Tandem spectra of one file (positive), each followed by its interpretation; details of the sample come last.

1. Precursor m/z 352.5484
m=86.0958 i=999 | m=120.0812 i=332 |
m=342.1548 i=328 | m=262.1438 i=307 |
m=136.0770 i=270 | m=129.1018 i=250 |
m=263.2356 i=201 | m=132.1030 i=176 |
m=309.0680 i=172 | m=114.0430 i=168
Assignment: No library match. Formula: undetermined. Small ions: 129.1018 C6H13N2O+, 120.0812 C8H10N+, 86.0958 C5H12N+. Eluted at 2.9 min.

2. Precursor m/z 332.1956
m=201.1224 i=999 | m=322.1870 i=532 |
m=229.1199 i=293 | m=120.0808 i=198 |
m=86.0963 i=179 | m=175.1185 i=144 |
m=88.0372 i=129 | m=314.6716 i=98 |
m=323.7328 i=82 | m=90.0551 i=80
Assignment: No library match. Formula: undetermined. Small ions: 120.0808 C8H10N+, 90.0551 C3H8NO2+, 86.0963 C5H12N+. Eluted at 3.0 min.

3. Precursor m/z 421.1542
m=255.0745 i=999 [C6H15N4O5S+] | m=272.0999 i=918 |
m=227.0837 i=452 [C10H15N2O2S+] | m=256.0795 i=360 |
m=181.0767 i=335 | m=157.0758 i=315 [C10H9N2+] |
m=185.0671 i=212 [C6H9N4O3+] | m=120.0800 i=154 [C8H10N+] |
m=182.0842 i=154 [C6H16NO3S+] | m=286.0663 i=154 [C16H14O3S+•]
Assignment: Best ion formula, uncertain: C19H25N4O5S+. A better scan would help confirm this. Estimated probability 0.66. Eluted at 3.0 min.

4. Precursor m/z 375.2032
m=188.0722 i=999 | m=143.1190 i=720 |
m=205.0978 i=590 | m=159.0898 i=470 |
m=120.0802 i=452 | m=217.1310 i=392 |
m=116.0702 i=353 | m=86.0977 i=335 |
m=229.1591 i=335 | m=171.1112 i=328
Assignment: Ion C19H27N4O4+, likely [M+H]+ of C19H26N4O4; structure open. Eluted at 3.0 min.

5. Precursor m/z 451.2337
m=120.0808 i=999 [C8H10N+] | m=451.2332 i=973 [C25H31N4O4+ precursor] |
m=276.1351 i=285 | m=130.0859 i=125 [C6H12NO2+] |
m=201.1237 i=115 [C9H17N2O3+] | m=231.1028 i=113 [C17H13N+•] |
m=121.0825 i=103 | m=102.0537 i=101 |
m=374.1429 i=100 | m=165.1040 i=98
Assignment: Best ion formula, uncertain: C25H31N4O4+. Estimated probability 0.56. Eluted at 3.1 min.

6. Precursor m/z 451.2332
m=451.2321 i=999 | m=120.0809 i=512 [C8H10N+] |
m=276.1362 i=189 [C17H16N4+•] | m=165.1043 i=177 |
m=443.2119 i=108 | m=259.1112 i=87 [C19H15O+] |
m=442.7199 i=78 | m=129.1015 i=73 [C6H13N2O+] |
m=166.1072 i=72 | m=277.1349 i=67
Assignment: Best ion formula, uncertain: C25H31N4O4+. Estimated probability 0.55. Eluted at 3.1 min.

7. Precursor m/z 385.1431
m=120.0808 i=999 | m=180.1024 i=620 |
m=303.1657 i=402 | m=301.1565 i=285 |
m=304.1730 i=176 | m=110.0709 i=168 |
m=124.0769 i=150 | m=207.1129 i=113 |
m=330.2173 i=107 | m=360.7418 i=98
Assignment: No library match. Formula: undetermined. Small ions: 120.0808 C8H10N+, 110.0709 C5H8N3+. Eluted at 3.1 min.

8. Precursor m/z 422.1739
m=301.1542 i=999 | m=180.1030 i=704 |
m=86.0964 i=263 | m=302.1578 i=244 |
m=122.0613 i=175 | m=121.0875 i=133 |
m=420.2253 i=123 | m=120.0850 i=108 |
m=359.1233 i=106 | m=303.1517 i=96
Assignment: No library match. Formula: undetermined. Small ions: 86.0964 C5H12N+. Eluted at 3.1 min.

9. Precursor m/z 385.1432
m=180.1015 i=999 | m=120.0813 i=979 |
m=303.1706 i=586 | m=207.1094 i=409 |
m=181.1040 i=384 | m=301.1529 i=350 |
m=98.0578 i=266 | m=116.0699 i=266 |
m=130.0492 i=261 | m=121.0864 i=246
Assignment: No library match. Formula: undetermined. Small ions: 130.0492 C5H8NO3+, 116.0699 C5H10NO2+. Eluted at 3.1 min.

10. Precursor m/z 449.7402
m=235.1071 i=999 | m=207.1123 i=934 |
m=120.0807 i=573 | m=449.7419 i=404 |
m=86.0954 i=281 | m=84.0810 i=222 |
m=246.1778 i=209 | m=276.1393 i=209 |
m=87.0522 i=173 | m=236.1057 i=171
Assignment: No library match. Formula: undetermined. Small ions: 120.0807 C8H10N+, 84.0810 C5H10N+. Eluted at 3.1 min.

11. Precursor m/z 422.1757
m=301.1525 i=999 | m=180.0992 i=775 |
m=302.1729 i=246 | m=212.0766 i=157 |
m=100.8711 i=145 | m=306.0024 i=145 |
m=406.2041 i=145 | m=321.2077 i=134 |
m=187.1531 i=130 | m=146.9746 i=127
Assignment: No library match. Formula: undetermined. Eluted at 3.1 min.

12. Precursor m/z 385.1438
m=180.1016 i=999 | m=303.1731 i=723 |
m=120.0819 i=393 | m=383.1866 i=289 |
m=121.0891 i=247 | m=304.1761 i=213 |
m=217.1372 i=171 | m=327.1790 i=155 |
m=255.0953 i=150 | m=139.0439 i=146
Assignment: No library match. Formula: undetermined. Eluted at 3.2 min.

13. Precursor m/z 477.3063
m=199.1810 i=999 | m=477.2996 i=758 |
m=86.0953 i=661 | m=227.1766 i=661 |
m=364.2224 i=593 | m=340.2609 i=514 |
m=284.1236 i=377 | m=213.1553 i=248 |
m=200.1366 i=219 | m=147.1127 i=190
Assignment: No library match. Formula: undetermined. Small ions: 147.1127 C6H15N2O2+. Eluted at 3.2 min.

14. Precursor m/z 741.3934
m=741.3937 i=999 [C36H53N8O9+ precursor] | m=557.2756 i=376 |
m=371.1732 i=296 | m=256.1440 i=213 [C15H18N3O+] |
m=284.1375 i=211 | m=555.2887 i=192 |
m=558.2702 i=88 | m=372.1787 i=85 |
m=285.1320 i=83 [C14H21O6+] | m=254.1201 i=80
Assignment: Ion C36H53N8O9+, likely [M+H]+ of C36H52N8O9; structure open. Class: Polypeptides. A better scan would help confirm this. Estimated probability 0.85. Eluted at 3.3 min.

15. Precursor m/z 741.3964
m=741.3911 i=999 [C36H53N8O9+ precursor] | m=557.2693 i=366 [C27H37N6O7+] |
m=284.1357 i=330 | m=274.1432 i=290 [C16H20NO3+] |
m=256.1402 i=248 [C10H18N5O3+] | m=555.2966 i=215 |
m=187.1073 i=175 [C8H15N2O3+] | m=371.1646 i=158 [C25H23O3+] |
m=739.8270 i=151 | m=644.6222 i=143
Assignment: Best ion formula, uncertain: C36H53N8O9+. A better scan would help confirm this. Estimated probability 0.69. Eluted at 3.3 min.

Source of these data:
Organism or sample type: Mus musculus
Acquired on: maXis
Preparation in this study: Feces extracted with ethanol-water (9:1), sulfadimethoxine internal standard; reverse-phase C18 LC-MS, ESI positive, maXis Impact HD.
This injection: health: HCC; antibiotics: none; treatment: high-fat diet; method: reverse phase C18, ESI positive, maXis Impact HD; material: feces; time: 11 months; strain: C57Bl/6; extract: ethanol-water (9:1)
Data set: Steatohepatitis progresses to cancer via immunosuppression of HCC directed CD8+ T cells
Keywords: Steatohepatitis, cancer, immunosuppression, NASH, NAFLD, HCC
